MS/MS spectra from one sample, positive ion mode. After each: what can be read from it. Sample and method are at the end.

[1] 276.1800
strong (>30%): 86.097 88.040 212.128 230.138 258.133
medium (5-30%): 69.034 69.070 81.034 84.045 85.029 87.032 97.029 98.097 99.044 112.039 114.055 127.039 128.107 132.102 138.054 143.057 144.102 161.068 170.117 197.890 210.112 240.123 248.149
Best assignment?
Likely inorganic or metal-containing ion. This scan alone may not settle the call. Confidence 0.78. RT = 0.6 min

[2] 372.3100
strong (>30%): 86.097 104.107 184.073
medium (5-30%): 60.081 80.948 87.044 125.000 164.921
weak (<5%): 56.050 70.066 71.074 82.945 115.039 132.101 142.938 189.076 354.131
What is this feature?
By mass alone: 104.107 C5H14NO+, 87.044 C4H7O2+, 86.097 C5H12N+, 60.081 C3H10N+. RT = 0.5 min

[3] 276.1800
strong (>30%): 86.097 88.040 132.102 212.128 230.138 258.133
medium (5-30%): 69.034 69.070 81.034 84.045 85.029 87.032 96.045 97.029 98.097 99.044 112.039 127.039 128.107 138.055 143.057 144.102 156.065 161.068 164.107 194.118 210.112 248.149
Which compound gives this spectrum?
Likely inorganic or metal-containing ion. This scan alone may not settle the call. Confidence 0.78. RT = 0.6 min

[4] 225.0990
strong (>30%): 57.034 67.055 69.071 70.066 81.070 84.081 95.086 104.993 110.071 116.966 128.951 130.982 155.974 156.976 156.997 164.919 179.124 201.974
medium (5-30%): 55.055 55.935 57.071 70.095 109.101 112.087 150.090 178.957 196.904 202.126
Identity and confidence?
Likely inorganic or metal-containing ion. This scan alone may not settle the call. Confidence 0.78. RT = 0.5 min

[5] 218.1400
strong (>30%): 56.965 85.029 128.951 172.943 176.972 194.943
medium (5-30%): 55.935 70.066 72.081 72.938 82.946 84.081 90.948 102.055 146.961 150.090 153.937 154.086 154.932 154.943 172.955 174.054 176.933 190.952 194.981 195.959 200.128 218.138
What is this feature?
Tentative composition C10H20NO4+. Some main peaks are unassigned, so the spectrum may be mixed. RT = 0.5 min

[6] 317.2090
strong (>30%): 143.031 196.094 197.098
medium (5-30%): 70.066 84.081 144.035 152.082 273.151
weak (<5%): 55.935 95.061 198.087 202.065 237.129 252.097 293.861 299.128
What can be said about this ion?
Tentative composition C15H29N2O5+. This scan alone may not settle the call. Some main peaks are unassigned, so the spectrum may be mixed. RT = 0.6 min

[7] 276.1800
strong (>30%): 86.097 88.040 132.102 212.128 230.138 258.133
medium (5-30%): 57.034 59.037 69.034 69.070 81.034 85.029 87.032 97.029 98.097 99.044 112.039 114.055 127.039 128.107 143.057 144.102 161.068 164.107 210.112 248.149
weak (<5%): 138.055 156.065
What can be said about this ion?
Likely inorganic or metal-containing ion. This scan alone may not settle the call. Confidence 0.78. RT = 0.5 min

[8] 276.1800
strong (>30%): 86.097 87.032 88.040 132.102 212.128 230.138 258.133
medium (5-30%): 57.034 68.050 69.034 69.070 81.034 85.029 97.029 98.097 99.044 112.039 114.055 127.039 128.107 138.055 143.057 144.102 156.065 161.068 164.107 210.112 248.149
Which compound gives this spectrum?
Likely inorganic or metal-containing ion. This scan alone may not settle the call. Confidence 0.78. RT = 0.5 min

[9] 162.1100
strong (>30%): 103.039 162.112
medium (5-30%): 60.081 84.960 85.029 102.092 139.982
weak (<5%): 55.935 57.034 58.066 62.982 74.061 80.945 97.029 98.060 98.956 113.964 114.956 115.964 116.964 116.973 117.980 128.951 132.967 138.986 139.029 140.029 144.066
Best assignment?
Likely inorganic or metal-containing ion. This scan alone may not settle the call. Confidence 0.78. RT = 0.5 min

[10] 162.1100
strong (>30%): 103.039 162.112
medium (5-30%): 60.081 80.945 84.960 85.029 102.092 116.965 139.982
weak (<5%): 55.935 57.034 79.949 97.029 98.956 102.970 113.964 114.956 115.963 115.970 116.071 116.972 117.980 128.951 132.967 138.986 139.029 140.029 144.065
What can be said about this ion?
Likely inorganic or metal-containing ion. This scan alone may not settle the call. Confidence 0.78. RT = 0.5 min

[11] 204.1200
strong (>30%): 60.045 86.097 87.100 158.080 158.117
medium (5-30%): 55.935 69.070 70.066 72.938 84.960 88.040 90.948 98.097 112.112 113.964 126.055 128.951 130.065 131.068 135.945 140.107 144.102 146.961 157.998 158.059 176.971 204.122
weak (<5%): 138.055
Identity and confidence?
Likely inorganic or metal-containing ion. This scan alone may not settle the call. Confidence 0.78. RT = 0.5 min

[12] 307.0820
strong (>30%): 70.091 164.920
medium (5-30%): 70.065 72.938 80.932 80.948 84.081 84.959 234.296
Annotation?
By mass alone: 84.081 C5H10N+, 70.065 C4H8N+. RT = 0.5 min

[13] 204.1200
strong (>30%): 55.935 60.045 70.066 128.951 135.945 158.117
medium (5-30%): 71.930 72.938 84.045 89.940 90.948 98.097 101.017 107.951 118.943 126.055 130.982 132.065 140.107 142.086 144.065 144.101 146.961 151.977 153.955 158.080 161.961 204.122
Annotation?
Likely inorganic or metal-containing ion. This scan alone may not settle the call. Confidence 0.78. RT = 0.5 min

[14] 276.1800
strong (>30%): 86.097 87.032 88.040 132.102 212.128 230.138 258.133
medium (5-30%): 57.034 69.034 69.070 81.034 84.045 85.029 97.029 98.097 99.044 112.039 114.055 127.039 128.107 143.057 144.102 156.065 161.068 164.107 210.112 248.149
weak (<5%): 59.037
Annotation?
Likely inorganic or metal-containing ion. This scan alone may not settle the call. Confidence 0.78. RT = 0.5 min

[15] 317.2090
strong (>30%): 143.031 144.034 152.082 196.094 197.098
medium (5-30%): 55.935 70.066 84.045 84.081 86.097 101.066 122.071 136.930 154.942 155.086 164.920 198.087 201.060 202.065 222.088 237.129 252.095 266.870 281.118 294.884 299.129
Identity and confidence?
Tentative composition C15H29N2O5+. This scan alone may not settle the call. RT = 0.5 min

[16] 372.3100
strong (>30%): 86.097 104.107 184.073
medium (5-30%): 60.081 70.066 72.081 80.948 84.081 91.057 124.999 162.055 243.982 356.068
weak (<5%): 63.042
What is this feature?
By mass alone: 104.107 C5H14NO+, 86.097 C5H12N+, 84.081 C5H10N+, 72.081 C4H10N+, 70.066 C4H8N+, 60.081 C3H10N+. RT = 0.5 min

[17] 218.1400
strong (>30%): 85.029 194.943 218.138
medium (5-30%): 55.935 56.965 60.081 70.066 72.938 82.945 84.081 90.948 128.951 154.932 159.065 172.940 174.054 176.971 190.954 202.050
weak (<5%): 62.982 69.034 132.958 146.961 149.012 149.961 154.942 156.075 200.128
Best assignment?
Tentative composition C10H20NO4+. RT = 0.5 min

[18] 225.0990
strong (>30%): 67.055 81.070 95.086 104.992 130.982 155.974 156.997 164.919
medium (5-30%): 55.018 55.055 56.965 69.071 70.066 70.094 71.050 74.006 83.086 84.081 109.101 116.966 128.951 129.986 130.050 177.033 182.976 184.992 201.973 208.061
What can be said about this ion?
Likely inorganic or metal-containing ion. This scan alone may not settle the call. Confidence 0.78. RT = 0.5 min

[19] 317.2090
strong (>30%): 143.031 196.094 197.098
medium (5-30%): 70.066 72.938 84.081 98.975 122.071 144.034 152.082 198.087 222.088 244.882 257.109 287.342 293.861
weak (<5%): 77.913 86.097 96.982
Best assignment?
Tentative composition C15H29N2O5+. This scan alone may not settle the call. Some main peaks are unassigned, so the spectrum may be mixed. RT = 0.6 min

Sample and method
MS platform: Q Exactive
Preparation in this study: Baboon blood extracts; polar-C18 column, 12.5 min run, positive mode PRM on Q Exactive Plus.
Run type: pooled QC
Method: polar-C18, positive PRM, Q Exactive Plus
Title: Massive UTEP BB Pos PRM 04192019
Repository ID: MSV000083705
